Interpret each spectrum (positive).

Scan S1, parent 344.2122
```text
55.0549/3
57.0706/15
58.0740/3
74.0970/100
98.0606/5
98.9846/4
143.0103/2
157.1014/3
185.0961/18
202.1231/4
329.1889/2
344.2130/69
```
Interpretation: By mass alone: 98.0606 C5H8NO+, 74.0970 C4H12N+. tR 445 s.

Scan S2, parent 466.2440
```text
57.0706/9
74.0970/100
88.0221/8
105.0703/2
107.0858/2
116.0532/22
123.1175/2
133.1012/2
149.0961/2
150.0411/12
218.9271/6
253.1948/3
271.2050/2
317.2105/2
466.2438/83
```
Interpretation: Ion formula probably C24H36NO8+. Another ion of the same compound would help confirm this. (p = 0.51). tR 390 s.
Assigned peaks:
  466.2438 precursor
  150.0411 C4H8NO5+
  57.0706 C4H9+

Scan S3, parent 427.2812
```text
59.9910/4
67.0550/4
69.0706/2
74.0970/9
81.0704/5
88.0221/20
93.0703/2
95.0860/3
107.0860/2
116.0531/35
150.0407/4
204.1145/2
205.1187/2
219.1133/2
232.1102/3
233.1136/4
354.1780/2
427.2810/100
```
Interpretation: By mass alone: 95.0860 C7H11+, 81.0704 C6H9+, 74.0970 C4H12N+. tR 444 s.

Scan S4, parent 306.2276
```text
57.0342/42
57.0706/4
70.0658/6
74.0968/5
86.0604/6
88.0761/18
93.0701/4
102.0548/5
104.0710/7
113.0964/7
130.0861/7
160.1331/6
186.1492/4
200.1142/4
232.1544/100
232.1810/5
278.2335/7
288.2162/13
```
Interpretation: Ion C15H32NO5+, likely [M+H]+ of C15H31NO5; structure open. (p = 0.81). tR 388 s.
Assigned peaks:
  278.2335 C14H32NO4+
  232.1544 C11H22NO4+
  186.1492 C10H20NO2+
  160.1331 C8H18NO2+
  130.0861 C6H12NO2+
  113.0964 C7H13O+
  104.0710 C4H10NO2+
  102.0548 C4H8NO2+
  88.0761 C4H10NO+
  86.0604 C4H8NO+
  74.0968 C4H12N+
  70.0658 C4H8N+
  57.0706 C4H9+
  57.0342 C3H5O+
Structure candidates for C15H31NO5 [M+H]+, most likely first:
  14% CCCCOCC(O)CN(C=O)CC(O)COCCCC (in silico)
  86% none of these

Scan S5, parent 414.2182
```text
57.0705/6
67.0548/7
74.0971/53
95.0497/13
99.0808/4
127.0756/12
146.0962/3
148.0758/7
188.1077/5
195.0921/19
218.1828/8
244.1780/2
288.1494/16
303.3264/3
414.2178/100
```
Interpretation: By mass alone: 148.0758 C9H10NO+, 127.0756 C7H11O2+, 99.0808 C6H11O+, 95.0497 C6H7O+, 74.0971 C4H12N+, 67.0548 C5H7+, 57.0705 C4H9+. tR 412 s.

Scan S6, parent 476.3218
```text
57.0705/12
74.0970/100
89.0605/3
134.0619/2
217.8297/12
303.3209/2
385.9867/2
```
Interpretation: By mass alone: 74.0970 C4H12N+. Candidate ion formulas, none certain: C24H46NO8+ 0.33. tR 361 s.

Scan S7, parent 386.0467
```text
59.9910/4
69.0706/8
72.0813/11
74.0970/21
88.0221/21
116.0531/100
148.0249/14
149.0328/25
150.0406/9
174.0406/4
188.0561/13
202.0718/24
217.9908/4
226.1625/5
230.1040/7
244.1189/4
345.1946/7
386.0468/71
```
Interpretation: By mass alone: 74.0970 C4H12N+, 72.0813 C4H10N+. tR 371 s.

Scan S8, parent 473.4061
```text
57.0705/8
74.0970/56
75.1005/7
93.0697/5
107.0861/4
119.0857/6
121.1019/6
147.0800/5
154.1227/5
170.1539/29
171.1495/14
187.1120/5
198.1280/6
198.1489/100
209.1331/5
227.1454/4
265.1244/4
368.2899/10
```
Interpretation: By mass alone: 171.1495 C9H19N2O+, 121.1019 C9H13+, 119.0857 C9H11+, 74.0970 C4H12N+. Candidate ion formulas, none certain: C25H53N4O4+ 0.23. tR 370 s.

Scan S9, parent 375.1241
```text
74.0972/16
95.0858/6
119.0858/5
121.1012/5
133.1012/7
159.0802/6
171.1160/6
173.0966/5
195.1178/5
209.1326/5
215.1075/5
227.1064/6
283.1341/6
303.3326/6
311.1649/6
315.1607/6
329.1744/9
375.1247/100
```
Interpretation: By mass alone: 133.1012 C10H13+, 121.1012 C9H13+, 119.0858 C9H11+, 95.0858 C7H11+. tR 438 s.

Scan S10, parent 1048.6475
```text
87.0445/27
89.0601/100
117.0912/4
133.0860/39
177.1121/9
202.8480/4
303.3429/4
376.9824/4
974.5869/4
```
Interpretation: Tentatively OCCOCCOCCOCCOCCOCCOCCOCCOCCOCCOCCOCCOCCOCCOCCOCCOCCOCCOCCOCCOCCOCCOCCO (C46H94O24, [M+NH4]+). (p = 0.66). tR 302 s.
Assigned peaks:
  177.1121 C8H17O4+
  133.0860 C6H13O3+
  117.0912 C6H13O2+
  89.0601 C4H9O2+
  87.0445 C4H7O2+
Structure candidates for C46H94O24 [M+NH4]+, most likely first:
  66% OCCOCCOCCOCCOCCOCCOCCOCCOCCOCCOCCOCCOCCOCCOCCOCCOCCOCCOCCOCCOCCOCCOCCO
  34% none of these

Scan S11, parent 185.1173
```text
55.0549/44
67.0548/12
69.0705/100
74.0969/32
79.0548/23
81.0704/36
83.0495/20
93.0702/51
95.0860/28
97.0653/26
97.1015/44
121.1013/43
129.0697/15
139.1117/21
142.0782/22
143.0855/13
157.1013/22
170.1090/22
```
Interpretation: Ion C10H17O3+, likely [M+H]+ of C10H16O3; structure open. (p = 0.77). tR 333 s.
Assigned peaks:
  139.1117 C9H15O+
  121.1013 C9H13+
  97.1015 C7H13+
  97.0653 C6H9O+
  95.0860 C7H11+
  93.0702 C7H9+
  83.0495 C5H7O+
  81.0704 C6H9+
  79.0548 C6H7+
  69.0705 C5H9+
  67.0548 C5H7+
  55.0549 C4H7+
Structure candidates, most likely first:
  18% Sebacic acid, O=C(O)CCCCCCCCC(=O)O as [M+H-H2O]+
  3% oxacycloundecane-2,11-dione, O=C1CCCCCCCCC(=O)O1 as [M+H]+
  79% none of these

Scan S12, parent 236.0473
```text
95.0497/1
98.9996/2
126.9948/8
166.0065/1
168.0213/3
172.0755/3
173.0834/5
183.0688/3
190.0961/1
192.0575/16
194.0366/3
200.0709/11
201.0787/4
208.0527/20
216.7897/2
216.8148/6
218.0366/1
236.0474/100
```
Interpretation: Ion C12H11ClNO2+, likely [M+H]+ of C12H10ClNO2; structure open. (p = 0.77). tR 425 s.
Assigned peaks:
  236.0474 precursor
  218.0366 C12H9ClNO+
  208.0527 C11H11ClNO+
  201.0787 C12H11NO2+•
  200.0709 C12H10NO2+
  194.0366 C10H9ClNO+
  192.0575 C11H11ClN+
  183.0688 C12H9NO+•
  173.0834 C11H11NO+•
  172.0755 C11H10NO+
  168.0213 C8H7ClNO+
  166.0065 C8H5ClNO+
  126.9948 C6H4ClO+
  98.9996 C5H4Cl+
  95.0497 C6H7O+

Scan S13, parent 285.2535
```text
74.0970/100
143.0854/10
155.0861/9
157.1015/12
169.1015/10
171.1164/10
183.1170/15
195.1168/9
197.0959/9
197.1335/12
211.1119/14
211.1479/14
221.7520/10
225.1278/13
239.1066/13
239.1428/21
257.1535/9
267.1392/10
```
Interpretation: Ion formula probably C16H33N2O2+. Another ion of the same compound would help confirm this. tR 367 s.

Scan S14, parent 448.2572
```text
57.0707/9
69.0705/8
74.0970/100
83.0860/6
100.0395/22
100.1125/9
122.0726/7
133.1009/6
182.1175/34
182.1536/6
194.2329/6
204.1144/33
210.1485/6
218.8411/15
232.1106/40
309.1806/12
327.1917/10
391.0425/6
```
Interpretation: By mass alone: 100.1125 C6H14N+, 100.0395 C4H6NO2+, 83.0860 C6H11+, 74.0970 C4H12N+, 69.0705 C5H9+. tR 326 s.

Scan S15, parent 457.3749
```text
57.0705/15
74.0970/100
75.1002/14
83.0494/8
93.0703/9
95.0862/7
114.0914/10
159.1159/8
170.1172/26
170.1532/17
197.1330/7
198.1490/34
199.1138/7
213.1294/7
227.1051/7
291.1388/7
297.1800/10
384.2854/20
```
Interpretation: By mass alone: 114.0914 C6H12NO+, 95.0862 C7H11+, 93.0703 C7H9+, 83.0494 C5H7O+, 74.0970 C4H12N+, 57.0705 C4H9+. Candidate ion formulas, none certain: C24H49N4O4+ 0.29. tR 379 s.

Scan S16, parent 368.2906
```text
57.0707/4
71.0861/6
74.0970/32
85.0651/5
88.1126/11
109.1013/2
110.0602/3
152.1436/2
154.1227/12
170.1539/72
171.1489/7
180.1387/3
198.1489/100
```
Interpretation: Candidate ion formulas, none certain: C20H38N3O3+ 0.58. Top candidate: [M+H]+ of C20H37N3O3. If C20H38N3O3+: fragments: 198.1489 C11H20NO2+, 171.1489 C9H19N2O+, 170.1539 C10H20NO+, 154.1227 C9H16NO+, 88.1126 C5H14N+, 85.0651 C5H9O+, 74.0970 C4H12N+, 71.0861 C5H11+, 57.0707 C4H9+. tR 370 s.

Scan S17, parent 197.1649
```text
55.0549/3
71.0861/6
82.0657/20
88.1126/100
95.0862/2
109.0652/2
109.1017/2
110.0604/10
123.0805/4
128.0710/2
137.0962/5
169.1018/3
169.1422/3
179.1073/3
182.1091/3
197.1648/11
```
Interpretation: Ion C11H21N2O+, likely [M+H]+ of C11H20N2O; structure open. (p = 0.76). tR 336 s.
Assigned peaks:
  197.1648 precursor
  137.0962 C9H13O+
  110.0604 C6H8NO+
  88.1126 C5H14N+
  82.0657 C5H8N+
  71.0861 C5H11+

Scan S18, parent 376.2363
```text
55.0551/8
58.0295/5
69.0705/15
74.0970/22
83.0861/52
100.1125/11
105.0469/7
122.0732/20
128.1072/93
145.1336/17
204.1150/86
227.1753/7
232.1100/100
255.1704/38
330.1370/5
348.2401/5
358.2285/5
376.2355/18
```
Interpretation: By mass alone: 145.1336 C7H17N2O+, 128.1072 C7H14NO+, 100.1125 C6H14N+, 83.0861 C6H11+, 74.0970 C4H12N+, 69.0705 C5H9+. Candidate ion formulas, none certain: C18H35ClN3O3+ 0.11. tR 320 s.

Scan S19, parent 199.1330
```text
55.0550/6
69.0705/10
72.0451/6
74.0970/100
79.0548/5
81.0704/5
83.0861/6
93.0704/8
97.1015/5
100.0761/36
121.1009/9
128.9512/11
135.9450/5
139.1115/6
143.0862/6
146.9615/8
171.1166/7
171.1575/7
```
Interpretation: Ion formula C11H19O3+; adduct and structure open. Much of the strong signal is not assigned to this ion. tR 442 s.

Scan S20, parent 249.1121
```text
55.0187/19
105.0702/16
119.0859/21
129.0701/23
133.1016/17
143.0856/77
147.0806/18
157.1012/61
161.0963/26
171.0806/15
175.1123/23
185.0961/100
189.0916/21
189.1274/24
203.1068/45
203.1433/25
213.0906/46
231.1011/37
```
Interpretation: Ion C14H17O4+, likely [M+H]+ of C14H16O4; structure open. (p = 0.78). tR 389 s.
Assigned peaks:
  203.1068 C13H15O2+
  189.0916 C12H13O2+
  185.0961 C13H13O+
  175.1123 C12H15O+
  171.0806 C12H11O+
  161.0963 C11H13O+
  157.1012 C12H13+
  147.0806 C10H11O+
  143.0856 C11H11+
  133.1016 C10H13+
  129.0701 C10H9+
  119.0859 C9H11+
  105.0702 C8H9+
  55.0187 C3H3O+

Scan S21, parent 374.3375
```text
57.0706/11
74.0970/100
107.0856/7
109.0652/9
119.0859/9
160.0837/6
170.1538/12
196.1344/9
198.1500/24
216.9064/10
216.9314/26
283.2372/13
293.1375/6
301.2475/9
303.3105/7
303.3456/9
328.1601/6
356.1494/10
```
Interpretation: By mass alone: 119.0859 C9H11+, 109.0652 C7H9O+, 107.0856 C8H11+, 74.0970 C4H12N+. tR 319 s.

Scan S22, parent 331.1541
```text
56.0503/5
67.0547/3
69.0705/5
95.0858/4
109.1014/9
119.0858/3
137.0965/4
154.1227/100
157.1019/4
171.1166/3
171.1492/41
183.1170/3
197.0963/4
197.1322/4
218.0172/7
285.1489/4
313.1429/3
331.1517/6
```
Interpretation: Ion formula probably C19H23O5+. Much of the strong signal is not assigned to this ion. tR 411 s.

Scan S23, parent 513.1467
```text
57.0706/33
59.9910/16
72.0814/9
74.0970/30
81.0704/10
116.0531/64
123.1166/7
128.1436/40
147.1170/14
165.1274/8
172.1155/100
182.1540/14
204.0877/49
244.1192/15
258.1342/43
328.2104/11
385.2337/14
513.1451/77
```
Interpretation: By mass alone: 165.1274 C11H17O+, 147.1170 C11H15+, 128.1436 C8H18N+, 81.0704 C6H9+, 74.0970 C4H12N+, 72.0814 C4H10N+. tR 404 s.

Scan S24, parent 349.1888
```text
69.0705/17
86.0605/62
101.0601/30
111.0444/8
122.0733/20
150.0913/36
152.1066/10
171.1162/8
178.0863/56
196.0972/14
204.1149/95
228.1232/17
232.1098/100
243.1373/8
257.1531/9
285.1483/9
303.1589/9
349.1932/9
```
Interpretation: By mass alone: 150.0913 C9H12NO+, 111.0444 C6H7O2+, 101.0601 C5H9O2+, 86.0605 C4H8NO+, 69.0705 C5H9+. tR 335 s.

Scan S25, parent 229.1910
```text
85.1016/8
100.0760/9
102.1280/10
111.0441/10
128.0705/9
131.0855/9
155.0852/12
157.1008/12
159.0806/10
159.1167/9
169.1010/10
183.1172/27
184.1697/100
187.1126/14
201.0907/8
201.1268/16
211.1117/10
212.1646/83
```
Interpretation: [M+H]+ of C12H24N2O2; a weak lead is N'-hexylhexanediamide, CCCCCCNC(=O)CCCCC(N)=O or something close to it. (p = 0.51). tR 306 s.
Assigned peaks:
  212.1646 C12H22NO2+
  184.1697 C11H22NO+
  128.0705 C6H10NO2+
  111.0441 C6H7O2+
  102.1280 C6H16N+
  100.0760 C5H10NO+
  85.1016 C6H13+
Structure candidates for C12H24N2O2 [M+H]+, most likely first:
  37% N'-hexylhexanediamide, CCCCCCNC(=O)CCCCC(N)=O
  63% none of these

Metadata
Source given for the study: environmental samples
Acquired on: Q Exactive HF
Preparation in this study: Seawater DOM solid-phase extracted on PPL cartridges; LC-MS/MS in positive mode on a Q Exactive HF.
Method: LC-MS/MS positive mode, Q Exactive HF
Extract: PPL solid-phase extraction
Material: seawater dissolved organic matter
Setting: incubation experiment E3
Title: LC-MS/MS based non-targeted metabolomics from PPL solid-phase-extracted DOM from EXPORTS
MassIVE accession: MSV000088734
